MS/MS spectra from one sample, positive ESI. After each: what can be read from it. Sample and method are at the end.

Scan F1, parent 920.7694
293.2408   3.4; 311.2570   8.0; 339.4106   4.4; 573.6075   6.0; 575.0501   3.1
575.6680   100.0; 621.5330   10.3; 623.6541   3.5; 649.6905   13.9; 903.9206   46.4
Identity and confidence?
Best ion formula, uncertain: C59H102NO6+. Elutes at 27.1 min.

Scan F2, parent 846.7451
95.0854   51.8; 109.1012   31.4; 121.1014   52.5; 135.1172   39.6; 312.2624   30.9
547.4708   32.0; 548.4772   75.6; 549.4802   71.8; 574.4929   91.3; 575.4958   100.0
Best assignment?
Best ion formula, uncertain: C53H98NO6+. The selected precursor is its M+2 isotope peak. Elutes at 27.1 min.

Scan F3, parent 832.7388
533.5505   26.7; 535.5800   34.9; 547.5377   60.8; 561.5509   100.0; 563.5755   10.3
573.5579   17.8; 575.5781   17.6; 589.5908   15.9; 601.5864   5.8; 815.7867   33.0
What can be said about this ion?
Best ion formula, uncertain: C52H98NO6+. A better scan would help confirm this. Elutes at 27.1 min.
Assigned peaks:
m/z 589.5908 C40H77O2+
m/z 575.5781 C39H75O2+
m/z 563.5755 C38H75O2+
m/z 535.5800 C37H75O+

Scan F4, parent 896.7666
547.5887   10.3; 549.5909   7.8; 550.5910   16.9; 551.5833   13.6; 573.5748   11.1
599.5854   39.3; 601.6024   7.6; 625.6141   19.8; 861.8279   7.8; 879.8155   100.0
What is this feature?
Ion formula C57H102NO6+; adduct and structure open. A better scan would help confirm this. Much of the strong signal is not assigned to this ion. Elutes at 27.2 min.

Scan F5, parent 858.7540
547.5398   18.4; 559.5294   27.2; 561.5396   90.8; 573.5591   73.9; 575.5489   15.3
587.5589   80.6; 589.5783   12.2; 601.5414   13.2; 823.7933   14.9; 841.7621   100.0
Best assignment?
Ion formula C54H100NO6+; adduct and structure open. A better scan would help confirm this. Elutes at 27.2 min.

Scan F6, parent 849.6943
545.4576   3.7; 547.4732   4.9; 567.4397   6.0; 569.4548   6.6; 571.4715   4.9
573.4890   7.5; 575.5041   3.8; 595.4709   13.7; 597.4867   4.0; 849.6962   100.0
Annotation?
Best ion formula, uncertain: C53H94NaO6+. Elutes at 27.2 min.

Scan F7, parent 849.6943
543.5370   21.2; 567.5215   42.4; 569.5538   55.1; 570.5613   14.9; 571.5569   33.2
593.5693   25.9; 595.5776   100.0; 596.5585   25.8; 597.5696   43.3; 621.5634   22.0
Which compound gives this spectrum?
Best ion formula, uncertain: C53H94NaO6+. Elutes at 27.2 min.
Assigned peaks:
m/z 621.5634 C43H73O2+
m/z 595.5776 C40H76NaO+
m/z 593.5693 C42H73O+
m/z 569.5538 C36H73O4+
m/z 543.5370 C34H71O4+

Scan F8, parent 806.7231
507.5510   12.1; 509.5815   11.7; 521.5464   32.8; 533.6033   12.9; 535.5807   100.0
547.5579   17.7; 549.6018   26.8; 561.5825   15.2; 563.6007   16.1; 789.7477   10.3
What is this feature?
C50H96NO6+; most likely C50H92O6 as [M+NH4]+. No structure assigned. Class: Glycerolipids. A better scan would help confirm this. Elutes at 27.2 min.
Assigned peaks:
m/z 535.5807 C37H75O+
m/z 533.6033 C38H77+
m/z 507.5510 C35H71O+

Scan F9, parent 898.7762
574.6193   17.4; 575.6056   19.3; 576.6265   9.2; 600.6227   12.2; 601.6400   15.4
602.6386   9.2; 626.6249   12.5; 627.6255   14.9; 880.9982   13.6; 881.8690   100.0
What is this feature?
Best ion formula, uncertain: C57H102NO6+. The selected precursor is its M+2 isotope peak. Elutes at 27.3 min.

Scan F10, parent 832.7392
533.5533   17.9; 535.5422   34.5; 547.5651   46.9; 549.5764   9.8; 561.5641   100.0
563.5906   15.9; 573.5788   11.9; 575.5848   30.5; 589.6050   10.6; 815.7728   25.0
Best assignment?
Best ion formula, uncertain: C52H98NO6+. Elutes at 27.3 min.

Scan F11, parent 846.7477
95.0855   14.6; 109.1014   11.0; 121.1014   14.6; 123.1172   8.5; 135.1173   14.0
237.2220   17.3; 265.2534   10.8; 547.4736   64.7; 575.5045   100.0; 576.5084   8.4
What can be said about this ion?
Best ion formula, uncertain: C53H98NO6+. Elutes at 27.3 min.

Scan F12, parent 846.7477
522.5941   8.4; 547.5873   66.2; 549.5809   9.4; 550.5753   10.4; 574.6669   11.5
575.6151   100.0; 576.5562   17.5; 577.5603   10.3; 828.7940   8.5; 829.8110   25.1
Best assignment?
Best ion formula, uncertain: C53H98NO6+. The selected precursor is its M+2 isotope peak. Elutes at 27.3 min.

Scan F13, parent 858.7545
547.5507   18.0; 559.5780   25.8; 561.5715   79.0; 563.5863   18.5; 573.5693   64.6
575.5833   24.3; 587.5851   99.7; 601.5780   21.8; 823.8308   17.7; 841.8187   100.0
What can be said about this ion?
Best ion formula, uncertain: C54H100NO6+. Elutes at 27.3 min.

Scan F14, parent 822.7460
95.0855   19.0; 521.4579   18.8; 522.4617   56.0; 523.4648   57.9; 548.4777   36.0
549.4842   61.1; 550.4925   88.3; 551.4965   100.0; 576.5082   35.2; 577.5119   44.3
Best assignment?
Best ion formula, uncertain: C51H98NO6+. The selected precursor is its M+2 isotope peak. Elutes at 27.4 min.

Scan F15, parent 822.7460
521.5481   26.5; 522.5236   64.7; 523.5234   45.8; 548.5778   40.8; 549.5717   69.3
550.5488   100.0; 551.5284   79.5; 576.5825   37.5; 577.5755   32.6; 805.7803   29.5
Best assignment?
Best ion formula, uncertain: C51H98NO6+. The selected precursor is its M+2 isotope peak. Elutes at 27.4 min.

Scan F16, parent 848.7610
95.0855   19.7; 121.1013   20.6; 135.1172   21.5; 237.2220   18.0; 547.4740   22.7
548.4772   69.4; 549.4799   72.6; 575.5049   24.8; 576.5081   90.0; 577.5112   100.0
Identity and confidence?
Ion formula C53H100NO6+; adduct and structure open. The selected precursor is its M+2 isotope peak. Elutes at 27.4 min.

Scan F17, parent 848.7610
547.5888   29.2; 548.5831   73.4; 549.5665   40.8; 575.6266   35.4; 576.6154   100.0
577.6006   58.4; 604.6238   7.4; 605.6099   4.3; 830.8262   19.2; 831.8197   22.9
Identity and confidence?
Ion formula C53H100NO6+; adduct and structure open. The selected precursor is its M+2 isotope peak. Elutes at 27.4 min.

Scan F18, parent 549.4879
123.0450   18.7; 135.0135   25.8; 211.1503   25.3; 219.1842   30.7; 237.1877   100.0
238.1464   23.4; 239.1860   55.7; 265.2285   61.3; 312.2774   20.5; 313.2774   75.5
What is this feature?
Ion formula C35H65O4+; adduct and structure open. A better scan would help confirm this. Much of the strong signal is not assigned to this ion. Elutes at 27.4 min.

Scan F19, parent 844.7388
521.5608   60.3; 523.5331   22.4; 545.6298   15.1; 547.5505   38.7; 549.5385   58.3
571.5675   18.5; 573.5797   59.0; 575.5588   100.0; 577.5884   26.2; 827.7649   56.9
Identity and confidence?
Best ion formula, uncertain: C53H98NO6+. Elutes at 27.4 min.

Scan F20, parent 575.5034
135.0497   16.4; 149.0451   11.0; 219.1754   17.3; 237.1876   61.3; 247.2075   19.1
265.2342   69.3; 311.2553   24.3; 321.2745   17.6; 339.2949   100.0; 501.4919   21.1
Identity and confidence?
Best ion formula, uncertain: C37H67O4+. Much of the strong signal is not assigned to this ion. Elutes at 27.4 min.

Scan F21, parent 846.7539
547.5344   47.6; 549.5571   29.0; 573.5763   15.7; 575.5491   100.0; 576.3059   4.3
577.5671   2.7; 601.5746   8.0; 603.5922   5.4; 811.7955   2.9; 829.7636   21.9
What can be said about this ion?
Best ion formula, uncertain: C53H100NO6+. Elutes at 27.5 min.

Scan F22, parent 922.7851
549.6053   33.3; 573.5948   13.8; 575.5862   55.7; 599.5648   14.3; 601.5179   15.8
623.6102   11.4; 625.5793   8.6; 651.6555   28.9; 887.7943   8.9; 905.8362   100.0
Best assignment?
Best ion formula, uncertain: C59H104NO6+. Elutes at 27.5 min.

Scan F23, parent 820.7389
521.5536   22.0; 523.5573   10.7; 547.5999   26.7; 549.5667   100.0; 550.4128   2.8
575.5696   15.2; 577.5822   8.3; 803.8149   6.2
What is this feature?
Ion formula C51H98NO6+; adduct and structure open. A better scan would help confirm this. Elutes at 27.5 min.

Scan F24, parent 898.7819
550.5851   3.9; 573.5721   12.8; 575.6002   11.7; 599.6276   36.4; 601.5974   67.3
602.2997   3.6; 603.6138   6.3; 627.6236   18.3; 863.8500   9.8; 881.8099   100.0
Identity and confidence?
Best ion formula, uncertain: C57H104NO6+. A better scan would help confirm this. Much of the strong signal is not assigned to this ion. Elutes at 27.5 min.

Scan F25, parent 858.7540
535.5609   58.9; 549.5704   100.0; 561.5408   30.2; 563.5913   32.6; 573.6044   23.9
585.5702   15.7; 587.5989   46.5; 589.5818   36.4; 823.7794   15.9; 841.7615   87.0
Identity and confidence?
Best ion formula, uncertain: C54H100NO6+. Elutes at 27.5 min.

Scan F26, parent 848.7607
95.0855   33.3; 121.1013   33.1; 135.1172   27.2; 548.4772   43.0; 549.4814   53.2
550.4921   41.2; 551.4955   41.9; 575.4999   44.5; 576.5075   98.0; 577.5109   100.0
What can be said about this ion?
Ion formula C53H100NO6+; adduct and structure open. The selected precursor is its M+2 isotope peak. Elutes at 27.5 min.

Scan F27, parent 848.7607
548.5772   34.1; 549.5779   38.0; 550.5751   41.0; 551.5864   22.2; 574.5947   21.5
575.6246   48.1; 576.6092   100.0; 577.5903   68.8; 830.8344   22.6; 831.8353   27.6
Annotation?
Ion formula C53H100NO6+; adduct and structure open. Class: Glycerolipids. The selected precursor is its M+2 isotope peak. Elutes at 27.5 min.

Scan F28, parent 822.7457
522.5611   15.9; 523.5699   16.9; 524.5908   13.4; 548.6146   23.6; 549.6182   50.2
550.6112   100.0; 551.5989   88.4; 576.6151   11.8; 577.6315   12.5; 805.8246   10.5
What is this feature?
Ion formula C51H98NO6+; adduct and structure open. The selected precursor is its M+2 isotope peak. Elutes at 27.5 min.

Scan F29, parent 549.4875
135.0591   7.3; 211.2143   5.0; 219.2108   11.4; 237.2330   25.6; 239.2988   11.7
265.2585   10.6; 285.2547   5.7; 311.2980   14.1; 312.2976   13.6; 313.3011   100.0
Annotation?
Ion formula C35H65O4+; adduct and structure open. A better scan would help confirm this. Much of the strong signal is not assigned to this ion. Elutes at 27.5 min.

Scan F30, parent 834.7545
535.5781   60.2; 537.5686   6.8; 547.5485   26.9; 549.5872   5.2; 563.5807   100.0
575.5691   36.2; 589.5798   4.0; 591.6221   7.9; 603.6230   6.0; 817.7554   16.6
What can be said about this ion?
Ion formula C52H100NO6+; adduct and structure open. A better scan would help confirm this. Elutes at 27.6 min.

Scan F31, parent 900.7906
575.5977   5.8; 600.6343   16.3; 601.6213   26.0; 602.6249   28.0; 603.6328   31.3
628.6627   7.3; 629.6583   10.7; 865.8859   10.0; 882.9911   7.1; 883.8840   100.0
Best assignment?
Best ion formula, uncertain: C57H104NO6+. The selected precursor is its M+2 isotope peak. Elutes at 27.6 min.

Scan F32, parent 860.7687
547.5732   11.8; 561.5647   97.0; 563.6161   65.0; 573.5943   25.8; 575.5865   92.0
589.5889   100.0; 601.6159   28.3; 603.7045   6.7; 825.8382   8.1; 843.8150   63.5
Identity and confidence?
Best ion formula, uncertain: C54H102NO6+. Elutes at 27.6 min.

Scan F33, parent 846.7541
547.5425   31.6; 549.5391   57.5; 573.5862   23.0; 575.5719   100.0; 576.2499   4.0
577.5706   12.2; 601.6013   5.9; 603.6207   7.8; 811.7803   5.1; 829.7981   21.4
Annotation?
Best ion formula, uncertain: C53H100NO6+. A better scan would help confirm this. Elutes at 27.6 min.

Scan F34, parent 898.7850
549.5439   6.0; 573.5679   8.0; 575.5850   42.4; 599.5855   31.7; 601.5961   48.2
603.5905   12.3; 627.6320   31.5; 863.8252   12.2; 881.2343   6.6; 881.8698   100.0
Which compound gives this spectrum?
Best ion formula, uncertain: C57H104NO6+. Elutes at 27.7 min.

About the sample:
Organism or sample type: Homo sapiens
MS platform: LTQ Orbitrap Velos
Strain: Huh7 cell line
Method: positive ion mode lipidomics, LC-MS/MS
Time: 72 h
Material: cultured cells (lipid extract)
Treatment: vehicle (DMSO)
Study: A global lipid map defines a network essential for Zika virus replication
